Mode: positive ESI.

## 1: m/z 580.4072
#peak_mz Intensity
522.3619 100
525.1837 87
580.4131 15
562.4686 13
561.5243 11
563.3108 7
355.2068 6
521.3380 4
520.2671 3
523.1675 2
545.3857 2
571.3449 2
Tentative composition C28H59N3O7P+. A better scan would help confirm this. RT = 472 s

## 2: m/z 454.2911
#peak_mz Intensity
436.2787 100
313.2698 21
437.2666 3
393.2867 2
Tentative composition C24H36N7O2+. RT = 473 s

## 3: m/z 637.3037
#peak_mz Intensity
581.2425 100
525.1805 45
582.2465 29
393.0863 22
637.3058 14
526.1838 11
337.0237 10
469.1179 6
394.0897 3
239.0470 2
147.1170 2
Tentative composition C33H51O8P2+. (p = 0.58). RT = 474 s.
Possible structures for C33H50O8P2 [M+H]+ (probability): CC(C)(C)c1ccc(OP2(=O)OCC3(CO2)COP(=O)(Oc2ccc(C(C)(C)C)cc2C(C)(C)C)OC3)c(C(C)(C)C)c1: 47%; other: 53%
Assigned peaks: 337.0237 = C11H15O8P2+; 393.0863 = C15H23O8P2+; 469.1179 = C21H27O8P2+ (loss of C12H24); 525.1805 = C25H35O8P2+ (loss of C8H16); 581.2425 = C29H43O8P2+ (loss of C4H8); 637.3058 = C33H51O8P2+ (precursor)

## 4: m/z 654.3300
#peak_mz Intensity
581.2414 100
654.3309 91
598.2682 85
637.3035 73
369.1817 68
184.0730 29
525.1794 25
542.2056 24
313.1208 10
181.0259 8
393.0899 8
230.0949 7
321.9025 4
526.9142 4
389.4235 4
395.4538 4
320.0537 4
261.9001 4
Tentative composition C33H54NO8P2+. A better scan would help confirm this. (p = 0.79). RT = 476 s.
Assigned peaks: 181.0259 = C5H10O5P+; 184.0730 = C5H15NO4P+; 230.0949 = C17H12N+; 313.1208 = C22H17O2+; 369.1817 = C19H30O5P+; 525.1794 = C25H35O8P2+ (loss of C8H19N); 542.2056 = C25H38NO8P2+ (loss of C8H16); 581.2414 = C29H43O8P2+ (loss of C4H11N); 598.2682 = C29H46NO8P2+ (loss of C4H8); 637.3035 = C33H51O8P2+ (loss of NH3); 654.3309 = C33H54NO8P2+ (precursor)

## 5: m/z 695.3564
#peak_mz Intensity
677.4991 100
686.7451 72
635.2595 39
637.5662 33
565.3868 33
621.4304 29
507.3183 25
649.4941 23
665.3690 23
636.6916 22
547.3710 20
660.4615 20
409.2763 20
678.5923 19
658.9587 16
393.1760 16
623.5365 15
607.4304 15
Tentative composition C35H57N2O8P2+. This ion alone may not settle the call. RT = 477 s

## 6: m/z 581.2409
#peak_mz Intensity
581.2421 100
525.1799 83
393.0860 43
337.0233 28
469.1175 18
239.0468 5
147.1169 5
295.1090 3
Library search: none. Ranked ion formulas (unconfirmed): C29H43O8P2+ (100% of fragment height). Precursor loses C4H8 to 525.1799. Fragments with one fitting formula: 147.1169 C11H15+. RT = 480 s

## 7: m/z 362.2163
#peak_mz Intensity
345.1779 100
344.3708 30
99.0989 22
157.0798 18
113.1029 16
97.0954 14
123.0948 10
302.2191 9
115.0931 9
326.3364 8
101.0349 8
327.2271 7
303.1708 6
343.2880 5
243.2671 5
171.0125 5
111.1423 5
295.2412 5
Ion formula C17H32NO7+; adduct and structure open. A better scan would help confirm this. RT = 490 s

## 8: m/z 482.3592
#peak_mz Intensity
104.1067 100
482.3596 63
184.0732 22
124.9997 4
Probably LPC O-16:0, C24H52NO6P, as [M+H]+. (p = 0.84). RT = 496 s.
Assigned peaks: 104.1067 = C5H14NO+; 124.9997 = C2H6O4P+; 184.0732 = C5H15NO4P+; 482.3596 = C24H53NO6P+ (precursor)

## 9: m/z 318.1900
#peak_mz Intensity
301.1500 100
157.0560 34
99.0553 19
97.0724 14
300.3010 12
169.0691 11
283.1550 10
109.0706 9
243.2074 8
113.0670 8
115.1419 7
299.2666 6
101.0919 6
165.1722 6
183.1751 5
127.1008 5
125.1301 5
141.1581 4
Ion formula C15H28NO6+; adduct and structure open. A better scan would help confirm this. RT = 508 s

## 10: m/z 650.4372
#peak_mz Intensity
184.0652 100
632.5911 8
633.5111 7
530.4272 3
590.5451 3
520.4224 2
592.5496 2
Tentative composition C33H65NO9P+. A better scan would help confirm this. (p = 0.78). RT = 515 s

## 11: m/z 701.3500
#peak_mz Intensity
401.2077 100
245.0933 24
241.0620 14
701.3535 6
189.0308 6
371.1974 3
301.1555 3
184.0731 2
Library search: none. Ranked ion formulas (unconfirmed): C36H54NaO12+ (100% of fragment height). RT = 520 s

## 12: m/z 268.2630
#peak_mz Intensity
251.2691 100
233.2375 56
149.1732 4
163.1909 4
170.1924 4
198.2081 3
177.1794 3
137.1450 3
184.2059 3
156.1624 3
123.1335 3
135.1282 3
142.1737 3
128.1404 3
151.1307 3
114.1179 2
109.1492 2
Ion formula C17H34NO+; adduct and structure open. A better scan would help confirm this. Much of the strong signal is not assigned to this ion. RT = 524 s

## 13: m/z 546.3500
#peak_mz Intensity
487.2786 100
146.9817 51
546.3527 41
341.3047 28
Probably LPC 18:0, C26H54NO7P, as [M+Na]+. (p = 0.74). RT = 530 s.
Assigned peaks: 146.9817 = C2H5NaO4P+; 341.3047 = C21H41O3+; 487.2786 = C23H45NaO7P+ (loss of C3H9N); 546.3527 = C26H54NNaO7P+ (precursor)

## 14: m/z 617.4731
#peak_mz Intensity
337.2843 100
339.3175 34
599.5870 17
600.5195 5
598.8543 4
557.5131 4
Tentative composition C36H66NaO6+. A better scan would help confirm this. RT = 532 s

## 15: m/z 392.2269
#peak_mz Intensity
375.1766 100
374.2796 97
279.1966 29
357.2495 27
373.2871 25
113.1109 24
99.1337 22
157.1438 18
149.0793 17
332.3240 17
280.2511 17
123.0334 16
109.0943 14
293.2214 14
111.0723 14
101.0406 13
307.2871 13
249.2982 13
Tentative composition C18H34NO8+. A better scan would help confirm this. RT = 534 s

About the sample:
Species: Homo sapiens
Mass spectrometer: LTQ Velos ETD
Study design: Plasma lipidomics (LC-MS/MS) of people in a rare undiagnosed disease network, their relatives and a reference population without known metabolic disease. The design supports comparing patient and family samples against reference individuals, with blanks and NIST plasma QCs monitoring data quality.
Run details: method: LC-MS/MS lipidomics positive mode; clinical group: reference population, no known metabolic disease; material: blood plasma
Project: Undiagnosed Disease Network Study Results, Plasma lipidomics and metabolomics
